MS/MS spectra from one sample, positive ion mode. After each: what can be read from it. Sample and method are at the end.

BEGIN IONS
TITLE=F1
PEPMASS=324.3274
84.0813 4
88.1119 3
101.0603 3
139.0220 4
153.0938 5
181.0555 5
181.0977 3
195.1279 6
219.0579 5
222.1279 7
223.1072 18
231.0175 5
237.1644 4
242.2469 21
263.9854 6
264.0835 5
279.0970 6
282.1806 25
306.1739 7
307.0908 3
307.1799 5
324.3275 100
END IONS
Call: Fragments with one fitting formula: 101.0603 C5H9O2+, 88.1119 C5H14N+, 84.0813 C5H10N+. Possible markers: 84.0813 (lysine or pipecolate immonium). Retention time: 222 s.

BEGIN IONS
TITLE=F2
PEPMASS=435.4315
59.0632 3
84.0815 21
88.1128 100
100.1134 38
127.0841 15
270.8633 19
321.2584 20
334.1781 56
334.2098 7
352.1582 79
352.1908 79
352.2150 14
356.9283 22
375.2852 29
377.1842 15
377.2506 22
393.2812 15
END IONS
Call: Fragments with one fitting formula: 88.1128 C5H14N+, 84.0815 C5H10N+. Possible markers: 84.0815 (lysine or pipecolate immonium). Retention time: 232 s.

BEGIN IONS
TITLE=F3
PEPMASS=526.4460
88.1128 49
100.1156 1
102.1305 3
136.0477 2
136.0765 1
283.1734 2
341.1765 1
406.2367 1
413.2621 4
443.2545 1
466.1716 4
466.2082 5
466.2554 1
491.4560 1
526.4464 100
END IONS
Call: Fragments with one fitting formula: 88.1128 C5H14N+. Candidate ion formulas, none certain: C31H60NO5+, score 0.39. Retention time: 235 s.

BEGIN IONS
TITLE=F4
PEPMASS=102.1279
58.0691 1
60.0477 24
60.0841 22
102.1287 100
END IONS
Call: Ion formula probably C6H16N+. Retention time: 257 s.

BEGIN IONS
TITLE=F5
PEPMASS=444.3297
57.0721 5
89.0589 4
121.0684 5
133.0881 14
163.0732 2
165.0858 8
175.9198 3
185.1110 1
209.1124 5
217.9609 4
221.1313 4 C17H17+
233.1908 8 C16H25O+
315.1821 53 C16H27O6+
321.9614 2
340.0074 1
371.2174 7
371.2329 6
399.2172 1
409.3685 6
427.3039 71 C24H43O6+ loss of NH3
427.3768 3
444.3319 100 C24H46NO6+ (precursor)
END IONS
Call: Tentatively CC(C)(C)CC(C)(C)c1ccc(OCCOCCOCCOCCOCCO)cc1 (C24H42O6, [M+NH4]+). Likely class: Benzene and substituted derivatives. This scan alone may not settle the call. Retention time: 266 s.
Possible structures for C24H42O6 [M+NH4]+ (probability): 70% CC(C)(C)CC(C)(C)c1ccc(OCCOCCOCCOCCOCCO)cc1; 3% CCCCCC(C)(C)c1ccc(OCCOCCOCCOCCOCCO)cc1; 27% something else

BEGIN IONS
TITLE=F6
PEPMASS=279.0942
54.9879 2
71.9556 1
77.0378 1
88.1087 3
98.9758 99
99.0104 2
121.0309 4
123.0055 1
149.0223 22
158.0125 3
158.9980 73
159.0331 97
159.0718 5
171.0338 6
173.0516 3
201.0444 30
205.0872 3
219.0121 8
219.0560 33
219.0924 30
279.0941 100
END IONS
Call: Likely metal adduct ion. Retention time: 273 s.

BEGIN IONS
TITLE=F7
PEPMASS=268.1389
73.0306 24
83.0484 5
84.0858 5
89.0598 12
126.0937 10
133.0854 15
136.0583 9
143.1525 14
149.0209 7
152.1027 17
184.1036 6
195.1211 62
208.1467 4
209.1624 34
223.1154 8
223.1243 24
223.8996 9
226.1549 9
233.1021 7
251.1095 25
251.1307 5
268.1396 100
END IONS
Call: Losses from the precursor: H2O + NH3 to 233.1021. Fragments with one fitting formula: 89.0598 C4H9O2+. Possible markers: 89.0598 (polyethylene glycol unit). Retention time: 278 s.

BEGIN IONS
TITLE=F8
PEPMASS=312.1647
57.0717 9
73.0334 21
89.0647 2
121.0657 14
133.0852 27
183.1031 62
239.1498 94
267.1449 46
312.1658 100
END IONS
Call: Losses from the precursor: CH3NO to 267.1449. Fragments with one fitting formula: 121.0657 C8H9O+. Retention time: 284 s.

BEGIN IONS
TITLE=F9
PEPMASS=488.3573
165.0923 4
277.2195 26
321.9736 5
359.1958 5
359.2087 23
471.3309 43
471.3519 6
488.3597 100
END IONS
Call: Ion formula probably C26H50NO7+. The call may need more than this one scan. Retention time: 286 s.

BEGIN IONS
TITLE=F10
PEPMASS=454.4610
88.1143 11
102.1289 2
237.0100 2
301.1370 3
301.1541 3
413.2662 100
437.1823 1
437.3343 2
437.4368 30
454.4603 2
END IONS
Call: Ion formula probably C29H60NO2+. Much of the strong signal is not assigned to this ion. Retention time: 288 s.

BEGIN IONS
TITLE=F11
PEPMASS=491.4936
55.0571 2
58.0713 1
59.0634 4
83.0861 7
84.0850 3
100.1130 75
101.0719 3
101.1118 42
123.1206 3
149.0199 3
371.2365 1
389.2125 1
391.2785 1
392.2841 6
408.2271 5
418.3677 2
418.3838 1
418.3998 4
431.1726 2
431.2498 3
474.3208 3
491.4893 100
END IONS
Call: Fragments with one fitting formula: 100.1130 C6H14N+, 83.0861 C6H11+. Retention time: 302 s.

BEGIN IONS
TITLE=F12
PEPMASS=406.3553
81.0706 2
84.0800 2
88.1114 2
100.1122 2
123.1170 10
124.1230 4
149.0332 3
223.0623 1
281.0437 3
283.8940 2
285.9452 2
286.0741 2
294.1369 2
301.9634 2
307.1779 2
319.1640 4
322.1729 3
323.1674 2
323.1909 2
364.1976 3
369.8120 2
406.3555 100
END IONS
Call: Fragments with one fitting formula: 123.1170 C9H15+, 100.1122 C6H14N+, 88.1114 C5H14N+, 84.0800 C5H10N+, 81.0706 C6H9+. Possible markers: 84.0800 (lysine or pipecolate immonium). Retention time: 312 s.

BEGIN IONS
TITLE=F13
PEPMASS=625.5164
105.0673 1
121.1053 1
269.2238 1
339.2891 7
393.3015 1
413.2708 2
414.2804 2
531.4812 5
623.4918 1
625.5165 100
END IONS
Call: Ion formula probably C41H69O4+. Retention time: 318 s.

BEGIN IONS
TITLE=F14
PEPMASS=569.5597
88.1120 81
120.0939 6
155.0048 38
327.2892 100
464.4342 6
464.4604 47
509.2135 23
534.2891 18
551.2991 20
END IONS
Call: Candidate ion formulas, none certain: C35H73N2O3+, score 0.59. If right, neutral C35H72N2O3, [M+H]+. Assuming C35H73N2O3+: peaks explained: 327.2892 C20H39O3+, 88.1120 C5H14N+. Retention time: 327 s.

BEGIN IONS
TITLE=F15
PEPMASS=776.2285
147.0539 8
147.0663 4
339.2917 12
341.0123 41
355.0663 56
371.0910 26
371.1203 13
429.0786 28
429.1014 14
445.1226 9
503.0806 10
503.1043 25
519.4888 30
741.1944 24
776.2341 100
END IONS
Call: Likely siloxane background ion. This scan alone may not settle the call. Retention time: 333 s.

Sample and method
Organism or sample type: Homo sapiens
Study design: Study of how chronic exercise training and an acute exercise session affect metabolic risk factors and adipose tissue in overweight adults. Adipose tissue was sampled before and one hour after a 1 h exercise session. Pooled plasma, lipid standards and experiment pools serve as controls.
Run details: treatment: one hour after acute exercise; method: QTOF positive mode; material: subcutaneous adipose tissue
Project: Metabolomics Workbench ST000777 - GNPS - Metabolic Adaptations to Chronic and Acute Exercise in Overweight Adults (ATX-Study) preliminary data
Tags: Metabolomics Workbench, ST000777, MS analysis
